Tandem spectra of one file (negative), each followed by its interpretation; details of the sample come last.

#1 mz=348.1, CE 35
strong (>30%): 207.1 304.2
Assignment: [M-H]- of C16H19N3O4S; a weak lead is Ampicillin, CC1(C)SC2C(NC(=O)C(N)c3ccccc3)C(=O)N2C1C(=O)O or something close to it. (p = 0.63). Elutes at 2279 s.
Candidates for C16H19N3O4S [M-H]-, with the chance of each: Ampicillin, CC1(C)SC2C(NC(=O)C(N)c3ccccc3)C(=O)N2C1C(=O)O, p=30%; other, p=70%

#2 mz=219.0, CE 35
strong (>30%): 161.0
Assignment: Ion formula C8H5Cl2O3-; adduct and structure open. This scan alone may not settle the call. Elutes at 2275 s.

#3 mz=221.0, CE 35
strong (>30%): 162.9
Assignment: Ion formula C8H5Cl2O3-; adduct and structure open. What was isolated is the M+2 isotope of that ion. Elutes at 2276 s.

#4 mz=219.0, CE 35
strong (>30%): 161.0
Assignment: Tentative composition C8H5Cl2O3-. This scan alone may not settle the call. Elutes at 2272 s.

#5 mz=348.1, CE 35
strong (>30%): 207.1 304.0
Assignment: [M-H]- of C16H19N3O4S; a weak lead is Ampicillin, CC1(C)SC2C(NC(=O)C(N)c3ccccc3)C(=O)N2C1C(=O)O or something close to it. This scan alone may not settle the call. (p = 0.56). Elutes at 2277 s.
Candidates for C16H19N3O4S [M-H]-, with the chance of each: Ampicillin, CC1(C)SC2C(NC(=O)C(N)c3ccccc3)C(=O)N2C1C(=O)O, p=56%; CC1(C)SC2CN(NC(=O)Cc3ccccc3)C(=O)N2C1C(=O)O, p=6%; Penicillin T, CC1(C)SC2C(NC(=O)Cc3ccc(N)cc3)C(=O)N2C1C(=O)O, p=6%; cephradine, CC1=C(C(=O)O)N2C(=O)C(NC(=O)C(N)C3=CCC=CC3)C2SC1, p=4%; other, p=28%

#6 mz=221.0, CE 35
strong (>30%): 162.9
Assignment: Tentative composition C8H5Cl2O3-. What was isolated is the M+2 isotope of that ion. Elutes at 2269 s.

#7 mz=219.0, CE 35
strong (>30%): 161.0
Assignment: Tentative composition C8H5Cl2O3-. This scan alone may not settle the call. Elutes at 2274 s.

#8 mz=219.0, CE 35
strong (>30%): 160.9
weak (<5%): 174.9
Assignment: Tentative composition C8H5Cl2O3-. Elutes at 2279 s.

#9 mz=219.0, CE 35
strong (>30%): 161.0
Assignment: Tentative composition C8H5Cl2O3-. This scan alone may not settle the call. Elutes at 2277 s.

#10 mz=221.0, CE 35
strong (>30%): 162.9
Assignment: Tentative composition C8H5Cl2O3-. What was isolated is the M+2 isotope of that ion. Elutes at 2274 s.

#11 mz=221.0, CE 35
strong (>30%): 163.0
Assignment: Tentative composition C8H5Cl2O3-. What was isolated is the M+2 isotope of that ion. Elutes at 2272 s.

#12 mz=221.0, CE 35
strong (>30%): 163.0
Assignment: Ion formula C8H5Cl2O3-; adduct and structure open. What was isolated is the M+2 isotope of that ion. Elutes at 2281 s.

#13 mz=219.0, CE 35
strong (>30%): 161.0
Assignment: Tentative composition C8H5Cl2O3-. Elutes at 2280 s.

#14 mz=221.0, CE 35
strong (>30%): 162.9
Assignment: Ion formula C8H5Cl2O3-; adduct and structure open. What was isolated is the M+2 isotope of that ion. Elutes at 2279 s.

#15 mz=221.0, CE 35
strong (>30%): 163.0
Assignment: Ion formula C8H5Cl2O3-; adduct and structure open. What was isolated is the M+2 isotope of that ion. Elutes at 2267 s.

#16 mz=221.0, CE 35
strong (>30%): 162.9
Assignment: Ion formula C8H5Cl2O3-; adduct and structure open. What was isolated is the M+2 isotope of that ion. Elutes at 2278 s.

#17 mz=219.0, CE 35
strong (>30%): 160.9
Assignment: Ion formula C8H5Cl2O3-; adduct and structure open. This scan alone may not settle the call. Elutes at 2270 s.

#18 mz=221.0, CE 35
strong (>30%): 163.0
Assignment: Ion formula C8H5Cl2O3-; adduct and structure open. What was isolated is the M+2 isotope of that ion. Elutes at 2271 s.

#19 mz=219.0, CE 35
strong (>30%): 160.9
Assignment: Ion formula C8H5Cl2O3-; adduct and structure open. This scan alone may not settle the call. Elutes at 2268 s.

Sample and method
Listed for the study as a whole: Jatropha curcas, blank sample
Mass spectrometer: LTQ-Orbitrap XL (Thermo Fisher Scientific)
Sample: dev stage: stage 1 (female flower-buds); tissue: fruit; organism: Jatropha curcas; isolate: KDRI2022_SE15_JC0001
Study: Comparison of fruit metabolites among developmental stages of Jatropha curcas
